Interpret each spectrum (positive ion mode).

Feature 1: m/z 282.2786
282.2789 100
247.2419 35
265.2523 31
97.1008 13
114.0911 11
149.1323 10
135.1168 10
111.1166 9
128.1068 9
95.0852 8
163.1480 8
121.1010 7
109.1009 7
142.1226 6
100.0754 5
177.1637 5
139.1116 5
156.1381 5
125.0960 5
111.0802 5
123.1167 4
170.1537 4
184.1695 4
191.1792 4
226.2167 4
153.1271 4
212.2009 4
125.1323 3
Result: Tentatively the lipid FA 18:1 amide (C18H35NO, [M+H]+). (p = 0.61). Retention time: 77.9 min.
Peak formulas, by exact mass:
- 95.0852 C7H11+
- 97.1008 C7H13+
- 100.0754 C5H10NO+
- 109.1009 C8H13+
- 111.0802 C7H11O+
- 111.1166 C8H15+
- 114.0911 C6H12NO+
- 121.1010 C9H13+
- 123.1167 C9H15+
- 125.0960 C8H13O+
- 125.1323 C9H17+
- 128.1068 C7H14NO+
- 135.1168 C10H15+
- 139.1116 C9H15O+
- 142.1226 C8H16NO+
- 149.1323 C11H17+
- 153.1271 C10H17O+
- 156.1381 C9H18NO+
- 170.1537 C10H20NO+
- 184.1695 C11H22NO+
- 212.2009 C13H26NO+
- 226.2167 C14H28NO+
- 247.2419 C18H31+
- 265.2523 C18H33O+
- 282.2789 C18H36NO+ precursor

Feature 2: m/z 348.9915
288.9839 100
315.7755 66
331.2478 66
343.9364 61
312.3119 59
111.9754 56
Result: Reads as inorganic or metal-containing ion. (p = 0.65). Retention time: 77.7 min.

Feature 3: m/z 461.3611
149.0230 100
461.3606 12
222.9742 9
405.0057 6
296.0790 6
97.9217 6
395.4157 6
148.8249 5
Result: Best ion formula, uncertain: C29H49O4+. Likely class: Benzene and substituted derivatives. (p = 0.68). Retention time: 79.1 min.
Possible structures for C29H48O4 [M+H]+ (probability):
- 1-O-decyl 2-O-undecyl benzene-1,2-dicarboxylate, CCCCCCCCCCCOC(=O)c1ccccc1C(=O)OCCCCCCCCCC: 0.17
- 1-O-decyl 2-O-(9-methyldecyl) benzene-1,2-dicarboxylate, CCCCCCCCCCOC(=O)c1ccccc1C(=O)OCCCCCCCCC(C)C: 0.06
- 1-O-hexadecyl 2-O-(3-methylbutyl) benzene-1,2-dicarboxylate, CCCCCCCCCCCCCCCCOC(=O)c1ccccc1C(=O)OCCC(C)C: 0.04
- CCCCCCCCCCCCCCOC(=O)c1ccccc1C(=O)OC(C)CCC(C)C: 0.04
- 2-O-(8-methylnonyl) 1-O-undecyl benzene-1,2-dicarboxylate, CCCCCCCCCCCOC(=O)c1ccccc1C(=O)OCCCCCCCC(C)C: 0.04
- other: 0.65
Peak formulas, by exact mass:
- 149.0230 C8H5O3+
- 461.3606 C29H49O4+ precursor

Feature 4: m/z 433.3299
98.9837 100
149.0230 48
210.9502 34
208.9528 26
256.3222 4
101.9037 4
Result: Best ion formula, uncertain: C27H45O4+. This scan alone may not settle the call. Some main peaks are unassigned, so the spectrum may be mixed. Retention time: 78.2 min.

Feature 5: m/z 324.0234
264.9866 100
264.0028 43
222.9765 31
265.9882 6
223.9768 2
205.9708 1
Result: Precursor loses C2H4O2 to 264.0028. Formula candidates: C11H12NNaO7P+ 0.30; C6H16NO10P2+ 0.11. Retention time: 78.4 min.

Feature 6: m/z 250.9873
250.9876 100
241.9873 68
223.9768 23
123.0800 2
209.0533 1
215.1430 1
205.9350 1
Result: Reads as inorganic or metal-containing ion. (p = 0.80). Retention time: 78.7 min.

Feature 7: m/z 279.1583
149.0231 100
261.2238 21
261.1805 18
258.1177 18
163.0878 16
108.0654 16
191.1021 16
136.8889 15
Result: Likely formula C16H22O4 ([M+H]+, ion C16H23O4+). Retention time: 77.7 min.

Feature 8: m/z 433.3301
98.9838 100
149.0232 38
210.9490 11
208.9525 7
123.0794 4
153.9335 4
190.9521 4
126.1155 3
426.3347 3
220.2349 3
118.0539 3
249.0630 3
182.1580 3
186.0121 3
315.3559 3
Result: Best ion formula, uncertain: C27H45O4+. Some main peaks are unassigned, so the spectrum may be mixed. Retention time: 79.3 min.

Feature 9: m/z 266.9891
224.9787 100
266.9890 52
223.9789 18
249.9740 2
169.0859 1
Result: Reads as inorganic or metal-containing ion. (p = 0.80). Retention time: 78.9 min.

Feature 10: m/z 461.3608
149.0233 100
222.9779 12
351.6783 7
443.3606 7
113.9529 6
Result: Likely formula C29H48O4 ([M+H]+, ion C29H49O4+). Likely class: Benzene and substituted derivatives. (p = 0.72). Retention time: 78.1 min.
Possible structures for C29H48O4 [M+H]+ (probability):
- 1-O-decyl 2-O-undecyl benzene-1,2-dicarboxylate, CCCCCCCCCCCOC(=O)c1ccccc1C(=O)OCCCCCCCCCC: 0.27
- 1-O-decyl 2-O-(9-methyldecyl) benzene-1,2-dicarboxylate, CCCCCCCCCCOC(=O)c1ccccc1C(=O)OCCCCCCCCC(C)C: 0.06
- 1-O-hexadecyl 2-O-(3-methylbutyl) benzene-1,2-dicarboxylate, CCCCCCCCCCCCCCCCOC(=O)c1ccccc1C(=O)OCCC(C)C: 0.05
- 2-O-(8-methylnonyl) 1-O-undecyl benzene-1,2-dicarboxylate, CCCCCCCCCCCOC(=O)c1ccccc1C(=O)OCCCCCCCC(C)C: 0.04
- 2-O-hexan-3-yl 1-O-pentadecyl benzene-1,2-dicarboxylate, CCCCCCCCCCCCCCCOC(=O)c1ccccc1C(=O)OC(CC)CCC: 0.04
- other: 0.54
Peak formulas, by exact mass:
- 149.0233 C8H5O3+

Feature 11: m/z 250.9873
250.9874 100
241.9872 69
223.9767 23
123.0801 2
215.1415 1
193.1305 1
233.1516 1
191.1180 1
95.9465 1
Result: Reads as inorganic or metal-containing ion. (p = 0.80). Retention time: 77.8 min.

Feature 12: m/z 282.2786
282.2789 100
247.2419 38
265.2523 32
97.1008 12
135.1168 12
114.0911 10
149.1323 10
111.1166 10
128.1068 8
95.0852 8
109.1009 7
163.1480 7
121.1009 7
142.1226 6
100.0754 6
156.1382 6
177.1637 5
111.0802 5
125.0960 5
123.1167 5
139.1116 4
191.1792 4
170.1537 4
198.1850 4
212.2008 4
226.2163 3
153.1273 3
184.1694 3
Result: Tentatively the lipid FA 18:1 amide (C18H35NO, [M+H]+). (p = 0.61). Retention time: 78.9 min.
Peak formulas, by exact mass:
- 95.0852 C7H11+
- 97.1008 C7H13+
- 100.0754 C5H10NO+
- 109.1009 C8H13+
- 111.0802 C7H11O+
- 111.1166 C8H15+
- 114.0911 C6H12NO+
- 121.1009 C9H13+
- 123.1167 C9H15+
- 125.0960 C8H13O+
- 128.1068 C7H14NO+
- 135.1168 C10H15+
- 139.1116 C9H15O+
- 142.1226 C8H16NO+
- 149.1323 C11H17+
- 153.1273 C10H17O+
- 156.1382 C9H18NO+
- 170.1537 C10H20NO+
- 184.1694 C11H22NO+
- 198.1850 C12H24NO+
- 212.2008 C13H26NO+
- 226.2163 C14H28NO+
- 247.2419 C18H31+
- 265.2523 C18H33O+
- 282.2789 C18H36NO+ precursor

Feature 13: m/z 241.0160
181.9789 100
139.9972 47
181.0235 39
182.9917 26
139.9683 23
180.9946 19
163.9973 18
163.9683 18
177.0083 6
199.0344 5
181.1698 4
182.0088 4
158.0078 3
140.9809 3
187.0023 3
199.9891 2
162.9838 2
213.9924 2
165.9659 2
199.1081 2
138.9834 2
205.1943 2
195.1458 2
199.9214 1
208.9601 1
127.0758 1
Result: Probably not a sample metabolite as such: calcium adduct ion, CaC4H13N2O5S+. (p = 0.69). Retention time: 79.1 min.

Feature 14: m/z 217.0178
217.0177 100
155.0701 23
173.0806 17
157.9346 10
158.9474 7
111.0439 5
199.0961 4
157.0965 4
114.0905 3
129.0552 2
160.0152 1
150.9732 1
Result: Small ions: 111.0439 C6H7O2+. Retention time: 77.5 min.

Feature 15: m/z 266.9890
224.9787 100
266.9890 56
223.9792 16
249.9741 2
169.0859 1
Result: Reads as inorganic or metal-containing ion. (p = 0.80). Retention time: 77.9 min.

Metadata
Organism or sample type: Homo sapiens
Mass spectrometer: LTQ Orbitrap Velos
Time: 12 hours
Material: Calu-3 2B4 cells
Method: lipidomics, positive mode
Treatment: MERS-CoV delta16 mutant infection
Data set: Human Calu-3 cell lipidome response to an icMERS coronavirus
